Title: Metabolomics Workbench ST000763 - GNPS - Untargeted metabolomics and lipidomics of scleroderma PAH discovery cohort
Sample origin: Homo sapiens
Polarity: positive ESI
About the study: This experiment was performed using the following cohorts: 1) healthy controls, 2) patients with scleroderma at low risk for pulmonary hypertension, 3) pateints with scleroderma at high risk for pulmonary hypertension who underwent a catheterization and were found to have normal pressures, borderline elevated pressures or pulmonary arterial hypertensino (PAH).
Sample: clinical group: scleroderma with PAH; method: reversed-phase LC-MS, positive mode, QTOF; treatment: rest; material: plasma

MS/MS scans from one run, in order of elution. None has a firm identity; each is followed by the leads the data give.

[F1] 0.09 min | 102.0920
**>20%** 60.045 [C2H6NO+ (C3H6 lost)]; 60.081 [C3H10N+ (C2H2O lost)]
**<5%** 58.065 [C3H8N+ (C2H4O lost)]; 74.096
Best ion formula, uncertain: C5H12NO+. (p = 0.81)

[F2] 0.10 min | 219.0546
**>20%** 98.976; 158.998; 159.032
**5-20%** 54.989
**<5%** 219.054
Likely metal adduct ion. (p = 0.60)

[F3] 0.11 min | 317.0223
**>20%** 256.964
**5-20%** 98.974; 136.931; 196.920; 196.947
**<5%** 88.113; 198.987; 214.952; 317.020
Likely inorganic or metal-containing ion. (p = 0.80)

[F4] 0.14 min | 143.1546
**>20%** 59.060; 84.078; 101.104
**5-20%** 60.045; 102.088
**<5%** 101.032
Small ions: 59.060 C2H7N2+. Formula: undetermined. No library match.

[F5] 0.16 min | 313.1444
**>20%** 91.055 [C7H7+]; 149.023 [C8H5O3+ (C11H16O lost)]; 205.085 [C12H13O3+ (C7H8O lost)]; 313.144 [C19H21O4+ precursor]
**<5%** 100.114; 212.136; 239.070 [C15H11O3+ (C4H10O lost)]
[M+H]+ of C19H20O4; probably Benzyl butyl phthalate, CCCCOC(=O)c1ccccc1C(=O)OCc1ccccc1 or a near isomer. Class: Benzene and substituted derivatives. (p = 0.80).
Structure candidates for C19H20O4 [M+H]+, most likely first: Benzyl butyl phthalate, CCCCOC(=O)c1ccccc1C(=O)OCc1ccccc1 (44%) | something else (56%)

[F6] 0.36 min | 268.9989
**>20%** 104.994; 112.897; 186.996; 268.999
Likely salt cluster ion: C6H9O6Na4+. (p = 0.97)

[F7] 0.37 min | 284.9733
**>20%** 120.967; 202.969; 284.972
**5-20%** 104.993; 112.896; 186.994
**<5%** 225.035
Likely inorganic or metal-containing ion. (p = 0.80)

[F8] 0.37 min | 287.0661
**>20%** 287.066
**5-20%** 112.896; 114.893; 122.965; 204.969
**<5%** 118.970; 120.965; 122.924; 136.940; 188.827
Likely inorganic or metal-containing ion. (p = 0.80)

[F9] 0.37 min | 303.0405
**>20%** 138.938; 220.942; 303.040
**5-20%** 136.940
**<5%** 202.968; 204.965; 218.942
Likely inorganic or metal-containing ion. (p = 0.80)

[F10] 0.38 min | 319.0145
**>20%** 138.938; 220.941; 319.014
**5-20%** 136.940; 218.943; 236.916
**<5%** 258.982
Likely inorganic or metal-containing ion. (p = 0.80)

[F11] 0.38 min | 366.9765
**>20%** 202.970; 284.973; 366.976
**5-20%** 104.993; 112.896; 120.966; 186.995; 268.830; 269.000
Likely inorganic or metal-containing ion. (p = 0.80)

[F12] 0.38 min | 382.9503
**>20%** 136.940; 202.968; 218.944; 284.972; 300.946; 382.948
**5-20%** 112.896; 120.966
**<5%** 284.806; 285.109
Likely inorganic or metal-containing ion. (p = 0.80)

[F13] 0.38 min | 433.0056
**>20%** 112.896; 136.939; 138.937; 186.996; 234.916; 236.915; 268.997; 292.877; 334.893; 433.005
Likely inorganic or metal-containing ion. (p = 0.80)

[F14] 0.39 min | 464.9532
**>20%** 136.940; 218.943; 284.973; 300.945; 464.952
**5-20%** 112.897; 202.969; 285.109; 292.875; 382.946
Likely inorganic or metal-containing ion. (p = 0.80)

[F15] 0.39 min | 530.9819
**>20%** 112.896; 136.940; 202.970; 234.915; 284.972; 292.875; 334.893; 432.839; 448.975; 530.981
Likely inorganic or metal-containing ion. (p = 0.80)

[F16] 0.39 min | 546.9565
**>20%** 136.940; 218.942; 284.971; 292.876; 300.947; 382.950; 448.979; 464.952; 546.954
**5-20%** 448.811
Likely inorganic or metal-containing ion. (p = 0.80)

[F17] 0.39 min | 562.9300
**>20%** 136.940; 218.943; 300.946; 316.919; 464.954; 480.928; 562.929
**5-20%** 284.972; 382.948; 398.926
Likely inorganic or metal-containing ion. (p = 0.80)

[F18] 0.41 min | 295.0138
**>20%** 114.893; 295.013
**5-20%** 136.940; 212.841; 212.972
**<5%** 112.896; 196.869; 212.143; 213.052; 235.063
Likely inorganic or metal-containing ion. (p = 0.80)

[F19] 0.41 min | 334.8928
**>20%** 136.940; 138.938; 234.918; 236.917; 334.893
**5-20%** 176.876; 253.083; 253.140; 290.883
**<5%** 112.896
Likely inorganic or metal-containing ion. (p = 0.80)

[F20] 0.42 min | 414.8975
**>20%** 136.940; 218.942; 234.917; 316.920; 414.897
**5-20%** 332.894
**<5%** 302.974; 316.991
Likely inorganic or metal-containing ion. (p = 0.80)

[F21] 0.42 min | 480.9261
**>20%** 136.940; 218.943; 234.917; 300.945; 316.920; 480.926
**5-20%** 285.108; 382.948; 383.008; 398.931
Likely inorganic or metal-containing ion. (p = 0.80)

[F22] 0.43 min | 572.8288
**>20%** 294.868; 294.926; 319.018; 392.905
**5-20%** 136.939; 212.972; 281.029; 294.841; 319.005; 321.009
Likely inorganic or metal-containing ion. A better scan would help confirm this. (p = 0.67)

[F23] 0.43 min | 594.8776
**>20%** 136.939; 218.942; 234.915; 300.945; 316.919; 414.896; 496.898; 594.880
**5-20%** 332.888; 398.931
Likely inorganic or metal-containing ion. (p = 0.80)

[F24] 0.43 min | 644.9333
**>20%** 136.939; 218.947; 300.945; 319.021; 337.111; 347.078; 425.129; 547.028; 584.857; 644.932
Likely inorganic or metal-containing ion. A better scan would help confirm this. (p = 0.77)

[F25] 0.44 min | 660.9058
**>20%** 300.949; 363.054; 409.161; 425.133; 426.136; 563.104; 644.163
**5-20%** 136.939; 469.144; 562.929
Likely inorganic or metal-containing ion. A better scan would help confirm this. (p = 0.77)

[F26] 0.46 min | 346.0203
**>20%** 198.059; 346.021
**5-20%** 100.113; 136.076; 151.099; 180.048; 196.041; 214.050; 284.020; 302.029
Likely metal adduct ion. (p = 0.55)

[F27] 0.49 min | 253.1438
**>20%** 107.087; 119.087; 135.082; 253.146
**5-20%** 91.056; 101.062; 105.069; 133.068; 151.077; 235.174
Losses from the precursor: C6H10O4 to 107.087. Small ions: 135.082 C9H11O+, 119.087 C9H11+, 107.087 C8H11+, 105.069 C8H9+, 91.056 C7H7+. Formula: undetermined. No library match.

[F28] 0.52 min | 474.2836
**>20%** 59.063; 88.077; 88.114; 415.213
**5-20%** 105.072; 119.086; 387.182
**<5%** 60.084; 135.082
Losses from the precursor: C3H9N to 415.213. Small ions: 119.086 C9H11+. Formula: undetermined. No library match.

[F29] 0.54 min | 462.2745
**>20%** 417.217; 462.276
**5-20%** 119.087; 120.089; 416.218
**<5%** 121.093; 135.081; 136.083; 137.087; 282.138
Losses from the precursor: C2H7N to 417.217. Small ions: 135.081 C9H11O+, 119.087 C9H11+. Formula: undetermined. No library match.

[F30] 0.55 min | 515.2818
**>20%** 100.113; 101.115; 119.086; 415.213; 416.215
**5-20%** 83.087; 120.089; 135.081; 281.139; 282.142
Small ions: 119.086 C9H11+, 100.113 C6H14N+, 83.087 C6H11+. Formula: undetermined. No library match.

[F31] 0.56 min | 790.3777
**>20%** 387.180 [C22H27O6+]; 404.204 [C29H26NO+]; 790.378 [C44H56NO12+ precursor]
**5-20%** 105.070 [C8H9+]; 267.120; 437.194; 453.165 [C21H27NO10+•]
**<5%** 121.065; 375.991; 415.211 [C24H31O6+]
Best ion formula, uncertain: C44H56NO12+. Another ion of the same compound would help confirm this. (p = 0.62)

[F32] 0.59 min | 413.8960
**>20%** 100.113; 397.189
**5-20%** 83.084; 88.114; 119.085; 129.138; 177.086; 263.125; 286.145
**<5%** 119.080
Likely inorganic or metal-containing ion. A better scan would help confirm this. (p = 0.66)

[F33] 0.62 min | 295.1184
**>20%** 133.065 [C9H9O+ (C6H10O5 lost)]; 277.215; 295.116 [C15H19O6+ precursor]
**5-20%** 97.031; 105.069 [C8H9+ (C7H10O6 lost)]; 212.143; 249.219; 253.156; 277.104; 278.167
Ion C15H19O6+, likely [M+H]+ of C15H18O6; structure open. A better scan would help confirm this. (p = 0.71)

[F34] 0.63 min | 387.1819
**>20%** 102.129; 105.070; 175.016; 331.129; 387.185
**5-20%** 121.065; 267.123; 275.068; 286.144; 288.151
Small ions: 105.070 C8H9+, 102.129 C6H16N+. Formula: undetermined. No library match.
